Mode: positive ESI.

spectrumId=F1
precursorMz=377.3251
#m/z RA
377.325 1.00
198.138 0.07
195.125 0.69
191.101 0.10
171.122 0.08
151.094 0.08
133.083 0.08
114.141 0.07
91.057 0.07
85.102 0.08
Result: C21H45O5+; most likely C21H44O5 as [M+H]+. No structure assigned. Retention 6.7 min.

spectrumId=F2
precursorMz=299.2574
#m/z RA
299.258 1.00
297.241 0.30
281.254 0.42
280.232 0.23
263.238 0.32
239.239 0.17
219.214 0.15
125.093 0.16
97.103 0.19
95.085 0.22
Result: Composition C18H35O3+; not identified further. Retention 6.8 min.

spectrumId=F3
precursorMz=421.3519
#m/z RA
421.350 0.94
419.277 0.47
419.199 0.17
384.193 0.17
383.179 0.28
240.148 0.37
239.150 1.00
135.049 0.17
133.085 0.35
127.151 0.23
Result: Best ion formula, uncertain: C23H49O6+. This scan alone may not settle the call. Some main peaks are unassigned, so the spectrum may be mixed. Retention 6.8 min.

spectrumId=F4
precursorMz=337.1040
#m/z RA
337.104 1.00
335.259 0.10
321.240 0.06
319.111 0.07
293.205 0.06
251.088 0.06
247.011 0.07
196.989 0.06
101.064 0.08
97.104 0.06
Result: Best ion formula, uncertain: C18H18NaO5+. Another ion of the same compound would help confirm this. Retention 6.8 min.

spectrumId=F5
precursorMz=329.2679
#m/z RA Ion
329.271 0.27 precursor
312.261 0.10
311.258 0.73 C19H35O3+ (H2O lost)
255.228 0.18
239.228 0.09
238.224 0.16
237.219 1.00 C16H29O+ (C3H8O3 lost)
219.210 0.45 C16H27+
135.115 0.12
123.116 0.10 C9H15+
Result: Likely the lipid MG 16:1 (C19H36O4, [M+H]+). Retention 6.8 min.

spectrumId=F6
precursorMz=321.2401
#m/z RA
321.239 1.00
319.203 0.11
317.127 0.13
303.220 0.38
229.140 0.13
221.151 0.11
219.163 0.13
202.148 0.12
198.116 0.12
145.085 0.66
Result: Best ion formula, uncertain: C20H33O3+. This scan alone may not settle the call. Retention 6.8 min.

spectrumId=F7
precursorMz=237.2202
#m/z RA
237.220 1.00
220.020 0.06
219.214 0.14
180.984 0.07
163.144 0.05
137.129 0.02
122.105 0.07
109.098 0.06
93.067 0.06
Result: Composition C16H29O+; not identified further. This scan alone may not settle the call. Retention 6.8 min.

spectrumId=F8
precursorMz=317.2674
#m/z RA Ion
317.272 0.11
300.267 0.10
299.259 1.00 C18H35O3+ (H2O lost)
243.229 0.10
225.220 0.15 C15H29O+ (C3H8O3 lost)
207.210 0.14 C15H27+
151.150 0.10
137.134 0.11
111.118 0.15 C8H15+
81.068 0.14 C6H9+
Result: Likely the lipid MG 15:0 (C18H36O4, [M+H]+). Retention 6.8 min.

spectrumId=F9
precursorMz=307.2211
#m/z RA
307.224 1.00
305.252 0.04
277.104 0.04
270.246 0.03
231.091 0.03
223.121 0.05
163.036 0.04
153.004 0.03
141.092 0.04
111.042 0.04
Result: Best ion formula, uncertain: C17H32NaO3+. Another ion of the same compound would help confirm this. Retention 6.9 min.

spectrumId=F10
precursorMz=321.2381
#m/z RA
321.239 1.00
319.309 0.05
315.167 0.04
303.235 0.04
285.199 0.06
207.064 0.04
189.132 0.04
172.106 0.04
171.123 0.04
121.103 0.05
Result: Composition C18H34NaO3+; not identified further. Another ion of the same compound would help confirm this. Retention 6.9 min.

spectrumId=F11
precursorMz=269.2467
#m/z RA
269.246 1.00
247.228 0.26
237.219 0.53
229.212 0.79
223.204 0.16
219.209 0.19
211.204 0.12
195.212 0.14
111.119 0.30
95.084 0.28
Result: Best ion formula, uncertain: C17H33O2+. Some main peaks are unassigned, so the spectrum may be mixed. Retention 6.9 min.

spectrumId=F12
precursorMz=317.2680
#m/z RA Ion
300.263 0.26
299.260 1.00 C18H35O3+ (H2O lost)
243.235 0.07
226.220 0.19
225.222 0.77 C15H29O+ (C3H8O3 lost)
149.059 0.10
123.118 0.14
109.100 0.09 C8H13+
85.102 0.08 C6H13+
83.084 0.14 C6H11+
Result: A weak lead: MG 15:0, C18H36O4, [M+H]+. This scan alone may not settle the call. Retention 6.9 min.

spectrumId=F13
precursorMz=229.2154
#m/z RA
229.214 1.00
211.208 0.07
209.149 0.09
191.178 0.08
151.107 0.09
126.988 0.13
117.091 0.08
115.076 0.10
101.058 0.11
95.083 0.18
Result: Best ion formula, uncertain: C14H29O2+. Retention 6.9 min.

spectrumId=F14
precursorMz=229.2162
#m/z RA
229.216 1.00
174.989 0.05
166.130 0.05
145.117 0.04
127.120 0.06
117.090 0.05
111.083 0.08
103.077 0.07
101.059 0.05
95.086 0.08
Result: C14H29O2+; most likely C14H28O2 as [M+H]+. No structure assigned. Retention 6.9 min.

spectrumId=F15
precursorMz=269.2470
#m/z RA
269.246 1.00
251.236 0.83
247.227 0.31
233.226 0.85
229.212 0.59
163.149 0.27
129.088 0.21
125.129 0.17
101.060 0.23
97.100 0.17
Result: Composition C17H33O2+; not identified further. Retention 7.0 min.

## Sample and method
Sample origin: Homo sapiens
Instrument: maXis
Preparation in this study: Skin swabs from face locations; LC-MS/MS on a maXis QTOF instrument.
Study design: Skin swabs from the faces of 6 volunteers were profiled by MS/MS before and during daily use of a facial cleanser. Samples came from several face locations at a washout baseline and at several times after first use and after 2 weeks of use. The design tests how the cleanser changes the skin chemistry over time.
Run details: treatment: no cleanser (washout, water only); time: end of washout, week 4; material: facial skin swab
Data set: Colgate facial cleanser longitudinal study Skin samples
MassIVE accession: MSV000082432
